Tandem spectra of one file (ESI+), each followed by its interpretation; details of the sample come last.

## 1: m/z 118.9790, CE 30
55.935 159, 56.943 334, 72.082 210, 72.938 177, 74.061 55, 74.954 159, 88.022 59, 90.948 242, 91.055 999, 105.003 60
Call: Reads as inorganic or metal-containing ion. This scan alone may not settle the call. Observed at 26.3 min.

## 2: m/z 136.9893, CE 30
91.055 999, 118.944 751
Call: Reads as inorganic or metal-containing ion. This scan alone may not settle the call. Observed at 26.3 min.

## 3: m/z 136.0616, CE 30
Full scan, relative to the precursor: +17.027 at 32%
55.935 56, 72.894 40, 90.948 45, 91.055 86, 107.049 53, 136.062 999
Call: Ion formula probably C5H6N5+. Observed at 26.3 min.

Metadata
Organism: Homo sapiens
MS platform: Agilent 6545 QTOF
Material: breast cancer cells
Extract: 80% methanol
Strain: MDA-MB-231
Genotype: KDM2B knockdown (shKDM2B)
Sample: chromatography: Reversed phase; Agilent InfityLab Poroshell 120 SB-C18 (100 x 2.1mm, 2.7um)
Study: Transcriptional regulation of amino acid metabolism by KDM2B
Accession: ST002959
